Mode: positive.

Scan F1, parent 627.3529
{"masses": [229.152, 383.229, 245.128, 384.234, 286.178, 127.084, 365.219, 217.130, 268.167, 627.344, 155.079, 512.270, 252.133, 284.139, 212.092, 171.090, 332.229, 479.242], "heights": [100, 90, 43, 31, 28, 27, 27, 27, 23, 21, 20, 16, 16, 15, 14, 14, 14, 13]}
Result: [M+H]+ of C32H46N6O7; probably Isoleucine, L-prolyl-phenylalanyl-prolylglycyl-prolyl-, CCC(C)C(NC(=O)C1CCCN1C(=O)CNC(=O)C1CCCN1C(=O)C(Cc1ccccc1)NC(=O)C1CCCN1)C(=O)O or a near isomer. Confidence 0.71. Retention time: 2.8 min.
Possible structures for C32H46N6O7 [M+H]+ (probability): Isoleucine, L-prolyl-phenylalanyl-prolylglycyl-prolyl-, CCC(C)C(NC(=O)C1CCCN1C(=O)CNC(=O)C1CCCN1C(=O)C(Cc1ccccc1)NC(=O)C1CCCN1)C(=O)O, p=0.71; none of these, p=0.29

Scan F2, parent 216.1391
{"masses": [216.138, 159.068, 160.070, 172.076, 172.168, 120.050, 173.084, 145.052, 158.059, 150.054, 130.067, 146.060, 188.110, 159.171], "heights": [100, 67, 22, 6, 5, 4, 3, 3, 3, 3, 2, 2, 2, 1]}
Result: [M+H]+ of C14H17NO; best candidate, uncertain: Pseudane V, CCCCCc1cc(=O)c2ccccc2[nH]1. Likely class: Quinolines and derivatives. Confidence 0.54. Retention time: 3.2 min.
Possible structures for C14H17NO [M+H]+ (probability): Pseudane V, CCCCCc1cc(=O)c2ccccc2[nH]1, p=0.54; 2-isopentylquinoline-4-one, CC(C)CCc1cc(=O)c2ccccc2[nH]1, p=0.10; none of these, p=0.36

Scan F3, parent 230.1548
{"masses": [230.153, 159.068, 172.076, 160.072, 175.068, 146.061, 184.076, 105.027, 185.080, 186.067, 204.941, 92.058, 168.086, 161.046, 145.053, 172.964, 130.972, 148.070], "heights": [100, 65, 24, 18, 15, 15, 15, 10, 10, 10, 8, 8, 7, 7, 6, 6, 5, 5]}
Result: Ion C15H20NO+, likely [M+H]+ of C15H19NO; structure open. Retention time: 3.5 min.

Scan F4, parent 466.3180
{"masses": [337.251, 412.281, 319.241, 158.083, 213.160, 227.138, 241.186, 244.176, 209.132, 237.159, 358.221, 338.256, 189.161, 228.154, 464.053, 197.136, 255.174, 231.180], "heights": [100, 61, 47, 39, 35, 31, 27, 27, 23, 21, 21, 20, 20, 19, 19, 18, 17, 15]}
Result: Ion formula C26H44NO6+; adduct and structure open. Retention time: 3.6 min.

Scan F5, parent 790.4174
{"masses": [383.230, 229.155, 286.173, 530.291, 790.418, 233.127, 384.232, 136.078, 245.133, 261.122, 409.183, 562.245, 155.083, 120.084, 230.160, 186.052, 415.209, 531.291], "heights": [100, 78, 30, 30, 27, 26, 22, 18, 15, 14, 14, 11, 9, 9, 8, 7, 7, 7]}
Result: [M+H]+ of C41H55N7O9; a weak lead is CCC(C)C(NC(=O)C1CCCN1C(=O)CNC(=O)C1CCCN1C(=O)C(Cc1ccccc1)NC(=O)C1CCCN1C(=O)C(N)Cc1ccc(O)cc1)C(=O)O or something close to it. Confidence 0.58. Retention time: 2.9 min.
Possible structures for C41H55N7O9 [M+H]+ (probability): CCC(C)C(NC(=O)C1CCCN1C(=O)CNC(=O)C1CCCN1C(=O)C(Cc1ccccc1)NC(=O)C1CCCN1C(=O)C(N)Cc1ccc(O)cc1)C(=O)O, p=0.58; CC(C)CC(NC(=O)C1CCCN1C(=O)CNC(=O)C1CCCN1C(=O)C(Cc1ccccc1)NC(=O)C1CCCN1C(=O)C(N)Cc1ccc(O)cc1)C(=O)O (in silico), p=0.03; none of these, p=0.39

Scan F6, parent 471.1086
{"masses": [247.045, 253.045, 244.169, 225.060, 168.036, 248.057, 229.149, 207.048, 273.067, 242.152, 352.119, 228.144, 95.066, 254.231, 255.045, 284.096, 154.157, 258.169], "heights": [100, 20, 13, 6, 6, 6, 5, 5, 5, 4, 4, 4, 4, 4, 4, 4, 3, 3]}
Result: Best ion formula, uncertain: C26H16N4NaO4+. A better scan would help confirm this. Confidence 0.88. Retention time: 3.3 min.

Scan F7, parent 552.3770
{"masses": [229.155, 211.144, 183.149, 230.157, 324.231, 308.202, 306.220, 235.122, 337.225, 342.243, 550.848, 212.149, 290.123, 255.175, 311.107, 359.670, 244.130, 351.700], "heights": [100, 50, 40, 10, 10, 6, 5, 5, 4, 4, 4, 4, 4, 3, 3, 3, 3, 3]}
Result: Ion C28H50N5O6+, likely [M+H]+ of C28H49N5O6; structure open. Confidence 0.78. Retention time: 3.0 min.
Possible structures for C28H49N5O6 [M+H]+ (probability): CC(C)CC(N)C(=O)N1CCCC1C(=O)NC(CC(C)C)C(=O)N1CCCC1C(=O)NC(CC(C)C)C(=O)O, p=0.15; CCC(C)C(N)C(=O)N1CCCC1C(=O)NC(C(=O)N1CCCC1C(=O)NC(C(=O)O)C(C)CC)C(C)CC (in silico), p=0.03; none of these, p=0.82

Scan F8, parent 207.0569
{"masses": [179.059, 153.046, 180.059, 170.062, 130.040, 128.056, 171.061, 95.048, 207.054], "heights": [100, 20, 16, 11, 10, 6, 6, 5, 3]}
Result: [M+H-H2O]+ of C13H8N2O2; best candidate, uncertain: phenazine-1-carboxylic acid, O=C(O)c1cccc2nc3ccccc3nc12. Confidence 0.65. Retention time: 3.4 min.
Possible structures for C13H8N2O2 [M+H-H2O]+ (probability): phenazine-1-carboxylic acid, O=C(O)c1cccc2nc3ccccc3nc12, p=0.65; phenazin-1-yl formate, O=COc1cccc2nc3ccccc3nc12, p=0.10; none of these, p=0.25

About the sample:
Source: Pseudomonas aeruginosa
Acquired on: microTOF LC
Preparation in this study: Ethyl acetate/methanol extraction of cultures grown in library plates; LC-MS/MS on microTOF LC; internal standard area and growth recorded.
Extract: ethyl acetate/methanol
Strain: PA14
Genotype: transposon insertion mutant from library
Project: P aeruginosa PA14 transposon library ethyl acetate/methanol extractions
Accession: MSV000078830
